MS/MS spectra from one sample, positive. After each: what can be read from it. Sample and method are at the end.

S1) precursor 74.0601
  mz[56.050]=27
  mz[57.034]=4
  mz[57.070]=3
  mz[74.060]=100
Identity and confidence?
[M+H]+ of C3H7NO; best candidate, uncertain: Aminoacetone, CC(=O)CN. Observed at 4.0 min.
Candidates for C3H7NO [M+H]+, with the chance of each: Aminoacetone, CC(=O)CN (52%) | not listed (48%)
Fragment ions: 56.050 C3H6N+ | 57.034 C3H5O+ | 74.060 C3H8NO+ precursor

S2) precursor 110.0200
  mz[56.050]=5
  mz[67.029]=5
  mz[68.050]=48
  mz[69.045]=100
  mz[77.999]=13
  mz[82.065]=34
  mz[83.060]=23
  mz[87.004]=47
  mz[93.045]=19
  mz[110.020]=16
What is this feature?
Unassigned. Observed at 4.1 min.

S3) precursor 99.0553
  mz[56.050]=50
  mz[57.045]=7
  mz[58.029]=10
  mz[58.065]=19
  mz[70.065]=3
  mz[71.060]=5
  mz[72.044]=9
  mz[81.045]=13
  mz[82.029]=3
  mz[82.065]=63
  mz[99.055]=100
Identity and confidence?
Likely formula C4H6N2O ([M+H]+, ion C4H7N2O+). Observed at 4.1 min.
Fragment ions: 56.050 C3H6N+ | 57.045 C2H5N2+ | 58.029 C2H4NO+ | 71.060 C3H7N2+ | 72.044 C3H6NO+ | 81.045 C4H5N2+ | 82.029 C4H4NO+ | 99.055 C4H7N2O+ precursor

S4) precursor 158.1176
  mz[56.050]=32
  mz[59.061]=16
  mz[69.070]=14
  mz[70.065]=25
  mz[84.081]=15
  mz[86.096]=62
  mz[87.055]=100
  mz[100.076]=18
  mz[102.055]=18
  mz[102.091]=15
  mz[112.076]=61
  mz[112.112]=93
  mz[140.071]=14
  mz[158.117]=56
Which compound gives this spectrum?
Likely formula C8H15NO2 ([M+H]+, ion C8H16NO2+). Observed at 4.1 min.
Candidates for C8H15NO2 [M+H]+, with the chance of each: 2-(ethenylamino)-4-methylpentanoic acid, C=CNC(CC(C)C)C(=O)O (13%) | 2-methyl-4-(2-methylpropyl)-1,3-oxazolidin-5-one, CC(C)CC1NC(C)OC1=O (4%) | not listed (83%)
Fragment ions: 56.050 C3H6N+ | 69.070 C5H9+ | 70.065 C4H8N+ | 84.081 C5H10N+ | 86.096 C5H12N+ | 100.076 C5H10NO+ | 102.055 C4H8NO2+ | 102.091 C5H12NO+ | 112.076 C6H10NO+ | 112.112 C7H14N+ | 158.117 C8H16NO2+ precursor

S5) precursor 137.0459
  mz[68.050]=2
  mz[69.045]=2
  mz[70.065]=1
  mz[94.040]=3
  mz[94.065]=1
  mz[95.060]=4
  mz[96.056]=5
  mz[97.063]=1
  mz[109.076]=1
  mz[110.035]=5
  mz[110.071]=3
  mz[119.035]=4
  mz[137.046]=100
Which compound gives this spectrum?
[M+H]+ of C5H4N4O; best candidate, uncertain: Hypoxanthine, Oc1ncnc2nc[nH]c12. Observed at 4.1 min.

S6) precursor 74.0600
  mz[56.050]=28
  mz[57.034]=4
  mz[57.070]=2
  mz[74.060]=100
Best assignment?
[M+H]+ of C3H7NO; best candidate, uncertain: Aminoacetone, CC(=O)CN. Observed at 4.2 min.
Candidates for C3H7NO [M+H]+, with the chance of each: Aminoacetone, CC(=O)CN (52%) | not listed (48%)
Fragment ions: 56.050 C3H6N+ | 57.034 C3H5O+ | 74.060 C3H8NO+ precursor

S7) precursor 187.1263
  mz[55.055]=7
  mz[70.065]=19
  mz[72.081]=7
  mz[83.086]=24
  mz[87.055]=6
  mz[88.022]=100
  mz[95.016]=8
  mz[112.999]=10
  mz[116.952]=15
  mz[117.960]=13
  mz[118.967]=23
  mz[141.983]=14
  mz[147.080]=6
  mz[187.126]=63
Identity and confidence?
[M+H]+ of C9H18N2S; best candidate, uncertain: 3-cyclohexyl-1,1-dimethylthiourea, CN(C)C(=S)NC1CCCCC1. Observed at 4.2 min.
Candidates for C9H18N2S [M+H]+, with the chance of each: 3-cyclohexyl-1,1-dimethylthiourea, CN(C)C(=S)NC1CCCCC1 (52%) | not listed (48%)
Fragment ions: 55.055 C4H7+ | 70.065 C4H8N+ | 72.081 C4H10N+ | 83.086 C6H11+ | 88.022 C3H6NS+ | 187.126 C9H19N2S+ precursor

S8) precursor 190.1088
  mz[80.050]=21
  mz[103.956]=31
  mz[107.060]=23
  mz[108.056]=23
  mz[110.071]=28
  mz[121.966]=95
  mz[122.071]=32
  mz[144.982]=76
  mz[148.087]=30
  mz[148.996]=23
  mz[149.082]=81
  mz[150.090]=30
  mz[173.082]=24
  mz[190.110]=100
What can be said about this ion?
Composition C9H12N5+; not identified further. This scan alone may not settle the call. Observed at 4.2 min.
Fragment ions: 80.050 C5H6N+ | 107.060 C6H7N2+ | 108.056 C5H6N3+ | 110.071 C5H8N3+ | 122.071 C6H8N3+ | 148.087 C8H10N3+ | 149.082 C7H9N4+ | 150.090 C7H10N4+• | 173.082 C9H9N4+ | 190.110 C9H12N5+ precursor

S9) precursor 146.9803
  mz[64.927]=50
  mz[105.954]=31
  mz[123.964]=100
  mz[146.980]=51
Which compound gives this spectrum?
Reads as inorganic or metal-containing ion. Observed at 4.2 min.

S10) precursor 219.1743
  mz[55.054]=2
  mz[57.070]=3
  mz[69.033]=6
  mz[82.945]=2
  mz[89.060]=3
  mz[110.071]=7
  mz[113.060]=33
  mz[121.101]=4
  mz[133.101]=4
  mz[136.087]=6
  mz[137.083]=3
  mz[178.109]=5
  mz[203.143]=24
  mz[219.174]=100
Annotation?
Composition C15H23O+; not identified further. This scan alone may not settle the call. Observed at 4.3 min.

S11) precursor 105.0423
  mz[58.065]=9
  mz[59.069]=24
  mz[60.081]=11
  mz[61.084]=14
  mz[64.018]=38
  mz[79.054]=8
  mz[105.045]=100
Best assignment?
Unassigned. Observed at 4.3 min.

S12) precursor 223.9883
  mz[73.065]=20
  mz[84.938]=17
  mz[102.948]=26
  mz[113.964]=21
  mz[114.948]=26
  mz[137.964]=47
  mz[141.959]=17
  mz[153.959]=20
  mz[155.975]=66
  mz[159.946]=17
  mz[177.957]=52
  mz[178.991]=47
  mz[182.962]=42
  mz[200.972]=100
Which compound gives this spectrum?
Reads as inorganic or metal-containing ion. Observed at 4.3 min.

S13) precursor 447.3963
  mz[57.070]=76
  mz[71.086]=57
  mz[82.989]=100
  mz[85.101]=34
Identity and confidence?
Likely formula C26H55O3P ([M+H]+, ion C26H56O3P+). Observed at 4.3 min.
Candidates for C26H55O3P [M+H]+, with the chance of each: ditridecyl hydrogen phosphite, CCCCCCCCCCCCCOP(O)OCCCCCCCCCCCCC (30%) | bis(11-methyldodecyl) hydrogen phosphite, CC(C)CCCCCCCCCCOP(O)OCCCCCCCCCCC(C)C (7%) | octyl bis(3,5,5-trimethylhexyl) phosphite, CCCCCCCCOP(OCCC(C)CC(C)(C)C)OCCC(C)CC(C)(C)C (4%) | decyl dioctyl phosphite, CCCCCCCCCCOP(OCCCCCCCC)OCCCCCCCC (4%) | CC(C)CCCCCCCOP(OCCCCCC(C)C)OCCCCCC(C)C (in silico) (3%) | not listed (52%)
Fragment ions: 57.070 C4H9+ | 71.086 C5H11+ | 82.989 H4O3P+ | 85.101 C6H13+

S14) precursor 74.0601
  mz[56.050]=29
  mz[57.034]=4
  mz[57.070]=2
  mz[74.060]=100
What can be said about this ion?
Likely formula C3H7NO ([M+H]+, ion C3H8NO+). Observed at 4.3 min.
Candidates for C3H7NO [M+H]+, with the chance of each: Aminoacetone, CC(=O)CN (42%) | Acetone oxime, CC(C)=NO (6%) | N-Methylacetamide, CNC(C)=O (3%) | 3-Aminopropanal, NCCC=O (3%) | not listed (46%)
Fragment ions: 56.050 C3H6N+ | 57.034 C3H5O+ | 74.060 C3H8NO+ precursor

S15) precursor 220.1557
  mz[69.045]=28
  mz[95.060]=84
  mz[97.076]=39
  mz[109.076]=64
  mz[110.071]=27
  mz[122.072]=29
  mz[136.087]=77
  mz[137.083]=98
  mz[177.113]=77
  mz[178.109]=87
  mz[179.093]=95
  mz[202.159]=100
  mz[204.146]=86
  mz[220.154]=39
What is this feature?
Best ion formula, uncertain: C11H18N5+. Observed at 4.4 min.
Fragment ions: 69.045 C3H5N2+ | 95.060 C5H7N2+ | 97.076 C5H9N2+ | 109.076 C6H9N2+ | 110.071 C5H8N3+ | 122.072 C6H8N3+ | 136.087 C7H10N3+ | 137.083 C6H9N4+ | 178.109 C8H12N5+ | 220.154 C11H18N5+ precursor

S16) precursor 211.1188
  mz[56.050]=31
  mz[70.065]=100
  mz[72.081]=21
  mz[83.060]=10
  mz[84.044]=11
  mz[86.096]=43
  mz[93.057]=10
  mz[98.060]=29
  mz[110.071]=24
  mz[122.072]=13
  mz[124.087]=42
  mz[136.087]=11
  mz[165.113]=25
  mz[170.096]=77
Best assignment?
Best ion formula, uncertain: C9H15N4O2+. Observed at 4.4 min.
Fragment ions: 56.050 C3H6N+ | 70.065 C4H8N+ | 72.081 C4H10N+ | 83.060 C4H7N2+ | 84.044 C4H6NO+ | 86.096 C5H12N+ | 93.057 C6H7N+• | 98.060 C5H8NO+ | 110.071 C5H8N3+ | 122.072 C6H8N3+ | 124.087 C6H10N3+ | 136.087 C7H10N3+ | 165.113 C8H13N4+

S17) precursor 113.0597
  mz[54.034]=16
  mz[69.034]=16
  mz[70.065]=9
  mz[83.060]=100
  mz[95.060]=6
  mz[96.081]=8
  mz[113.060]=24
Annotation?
Best ion formula, uncertain: C6H9O2+. The call may need more than this one scan. Much of the strong signal is not assigned to this ion. Observed at 4.4 min.

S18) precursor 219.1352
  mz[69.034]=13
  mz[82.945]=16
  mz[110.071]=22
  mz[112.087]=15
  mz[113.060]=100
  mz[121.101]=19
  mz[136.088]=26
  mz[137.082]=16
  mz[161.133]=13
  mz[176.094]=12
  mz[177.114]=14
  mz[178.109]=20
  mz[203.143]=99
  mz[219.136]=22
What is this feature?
Composition C10H15N6+; not identified further. This ion alone may not settle the call. Observed at 4.5 min.

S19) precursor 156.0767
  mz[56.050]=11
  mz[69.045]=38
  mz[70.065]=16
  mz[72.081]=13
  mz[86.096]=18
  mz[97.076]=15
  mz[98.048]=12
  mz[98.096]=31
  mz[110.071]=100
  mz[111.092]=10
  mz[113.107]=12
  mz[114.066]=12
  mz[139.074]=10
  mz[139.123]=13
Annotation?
Likely histidine, NC(Cc1c[nH]cn1)C(=O)O (C6H9N3O2, [M+H]+). Observed at 4.5 min.
Candidates for C6H9N3O2 [M+H]+, with the chance of each: histidine, NC(Cc1c[nH]cn1)C(=O)O (71%) | not listed (29%)
Fragment ions: 56.050 C3H6N+ | 69.045 C3H5N2+ | 70.065 C4H8N+ | 72.081 C4H10N+ | 97.076 C5H9N2+ | 110.071 C5H8N3+ histidine immonium | 114.066 C4H8N3O+

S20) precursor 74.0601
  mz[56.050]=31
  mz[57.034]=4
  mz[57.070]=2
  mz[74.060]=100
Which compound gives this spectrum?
Likely formula C3H7NO ([M+H]+, ion C3H8NO+). Observed at 4.5 min.
Candidates for C3H7NO [M+H]+, with the chance of each: Aminoacetone, CC(=O)CN (42%) | Acetone oxime, CC(C)=NO (6%) | N-Methylacetamide, CNC(C)=O (3%) | 3-Aminopropanal, NCCC=O (3%) | not listed (46%)
Fragment ions: 56.050 C3H6N+ | 57.034 C3H5O+ | 74.060 C3H8NO+ precursor

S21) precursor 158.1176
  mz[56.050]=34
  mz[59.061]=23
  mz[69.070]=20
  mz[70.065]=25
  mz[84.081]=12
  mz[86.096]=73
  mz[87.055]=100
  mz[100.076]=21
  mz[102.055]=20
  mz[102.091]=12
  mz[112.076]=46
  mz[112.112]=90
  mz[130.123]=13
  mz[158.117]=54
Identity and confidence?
Likely formula C8H15NO2 ([M+H]+, ion C8H16NO2+). Observed at 4.5 min.
Candidates for C8H15NO2 [M+H]+, with the chance of each: 2-(ethenylamino)-4-methylpentanoic acid, C=CNC(CC(C)C)C(=O)O (13%) | 2-methyl-4-(2-methylpropyl)-1,3-oxazolidin-5-one, CC(C)CC1NC(C)OC1=O (4%) | not listed (83%)
Fragment ions: 56.050 C3H6N+ | 69.070 C5H9+ | 70.065 C4H8N+ | 84.081 C5H10N+ | 86.096 C5H12N+ | 100.076 C5H10NO+ | 102.055 C4H8NO2+ | 102.091 C5H12NO+ | 112.076 C6H10NO+ | 112.112 C7H14N+ | 130.123 C7H16NO+ | 158.117 C8H16NO2+ precursor

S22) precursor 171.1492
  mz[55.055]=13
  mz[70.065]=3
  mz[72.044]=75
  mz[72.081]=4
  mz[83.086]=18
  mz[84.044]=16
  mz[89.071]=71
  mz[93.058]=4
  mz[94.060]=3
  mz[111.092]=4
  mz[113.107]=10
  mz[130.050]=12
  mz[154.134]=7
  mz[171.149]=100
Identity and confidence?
Likely formula C9H18N2O ([M+H]+, ion C9H19N2O+). Observed at 4.6 min.
Candidates for C9H18N2O [M+H]+, with the chance of each: 3-Cyclohexyl-1,1-dimethylurea, CN(C)C(=O)NC1CCCCC1 (27%) | not listed (73%)
Fragment ions: 55.055 C4H7+ | 70.065 C4H8N+ | 72.044 C3H6NO+ | 72.081 C4H10N+ | 83.086 C6H11+ | 84.044 C4H6NO+ | 89.071 C3H9N2O+ | 111.092 C6H11N2+ | 113.107 C6H13N2+ | 171.149 C9H19N2O+ precursor

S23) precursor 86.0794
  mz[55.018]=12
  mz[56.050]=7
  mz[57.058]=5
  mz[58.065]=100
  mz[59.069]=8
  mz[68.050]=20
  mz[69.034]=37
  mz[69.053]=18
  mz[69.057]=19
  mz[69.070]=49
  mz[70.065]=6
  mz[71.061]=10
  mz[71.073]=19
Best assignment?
Likely formula C4H8N2 ([M+H]+, ion C4H9N2+). The selected precursor is its M+1 isotope peak. Observed at 4.6 min.

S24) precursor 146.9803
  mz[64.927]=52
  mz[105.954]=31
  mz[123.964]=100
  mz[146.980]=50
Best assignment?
Likely magnesium adduct ion: MgC2H4N2O2Cl+. Observed at 4.6 min.

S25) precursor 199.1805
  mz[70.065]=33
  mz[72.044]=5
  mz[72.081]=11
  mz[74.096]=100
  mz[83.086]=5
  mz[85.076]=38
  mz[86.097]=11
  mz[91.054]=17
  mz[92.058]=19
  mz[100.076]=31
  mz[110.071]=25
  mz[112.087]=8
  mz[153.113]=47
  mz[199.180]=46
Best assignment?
Best ion formula, uncertain: C11H23N2O+. Observed at 4.6 min.
Candidates for C11H22N2O [M+H]+, with the chance of each: 3-cyclohexyl-1,1-diethylurea, CCN(CC)C(=O)NC1CCCCC1 (14%) | N,N-dibutylaziridine-2-carboxamide, CCCCN(CCCC)C(=O)C1CN1 (4%) | not listed (82%)
Fragment ions: 70.065 C4H8N+ | 72.044 C3H6NO+ | 72.081 C4H10N+ | 74.096 C4H12N+ | 83.086 C6H11+ | 85.076 C4H9N2+ | 86.097 C5H12N+ | 91.054 C7H7+ | 100.076 C5H10NO+ | 199.180 C11H23N2O+ precursor

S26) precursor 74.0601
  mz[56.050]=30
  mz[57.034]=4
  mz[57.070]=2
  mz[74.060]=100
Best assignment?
[M+H]+ of C3H7NO; best candidate, uncertain: Aminoacetone, CC(=O)CN. Observed at 4.7 min.
Candidates for C3H7NO [M+H]+, with the chance of each: Aminoacetone, CC(=O)CN (52%) | not listed (48%)
Fragment ions: 56.050 C3H6N+ | 57.034 C3H5O+ | 74.060 C3H8NO+ precursor

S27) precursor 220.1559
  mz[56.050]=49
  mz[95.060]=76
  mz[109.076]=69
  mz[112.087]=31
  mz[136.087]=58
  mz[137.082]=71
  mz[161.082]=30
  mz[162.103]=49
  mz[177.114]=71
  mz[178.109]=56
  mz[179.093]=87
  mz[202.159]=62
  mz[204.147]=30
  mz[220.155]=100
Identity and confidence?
Best ion formula, uncertain: C11H18N5+. Observed at 4.8 min.
Fragment ions: 56.050 C3H6N+ | 95.060 C5H7N2+ | 109.076 C6H9N2+ | 112.087 C5H10N3+ | 136.087 C7H10N3+ | 137.082 C6H9N4+ | 161.082 C8H9N4+ | 162.103 C9H12N3+ | 178.109 C8H12N5+ | 220.155 C11H18N5+ precursor

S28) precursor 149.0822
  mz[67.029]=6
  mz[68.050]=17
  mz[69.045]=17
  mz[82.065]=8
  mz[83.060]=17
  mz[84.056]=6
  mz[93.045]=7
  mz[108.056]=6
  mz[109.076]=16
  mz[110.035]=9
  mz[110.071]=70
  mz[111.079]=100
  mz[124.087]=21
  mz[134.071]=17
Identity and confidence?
Best ion formula, uncertain: C7H9N4+. Observed at 4.8 min.
Fragment ions: 67.029 C3H3N2+ | 68.050 C4H6N+ | 69.045 C3H5N2+ | 82.065 C5H8N+ | 83.060 C4H7N2+ | 84.056 C3H6N3+ | 93.045 C5H5N2+ | 108.056 C5H6N3+ | 109.076 C6H9N2+ | 110.071 C5H8N3+

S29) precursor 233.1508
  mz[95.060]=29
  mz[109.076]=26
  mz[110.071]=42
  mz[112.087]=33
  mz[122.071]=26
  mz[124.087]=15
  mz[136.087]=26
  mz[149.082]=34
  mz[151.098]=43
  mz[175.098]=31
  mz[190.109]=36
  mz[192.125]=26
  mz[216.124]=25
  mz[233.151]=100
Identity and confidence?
Composition C11H17N6+; not identified further. This scan alone may not settle the call. Observed at 4.8 min.
Fragment ions: 95.060 C5H7N2+ | 109.076 C6H9N2+ | 110.071 C5H8N3+ | 112.087 C5H10N3+ | 122.071 C6H8N3+ | 124.087 C6H10N3+ | 136.087 C7H10N3+ | 149.082 C7H9N4+ | 151.098 C7H11N4+ | 175.098 C9H11N4+ | 190.109 C9H12N5+ | 192.125 C9H14N5+ | 216.124 C11H14N5+ | 233.151 C11H17N6+ precursor

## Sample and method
Mass spectrometer: Q Exactive
Sample metadata: run type: blank; method: reverse phase C8, positive ESI, Q Exactive Plus, ddMS2
Study: Mice GIMap Large-Intestine Positive
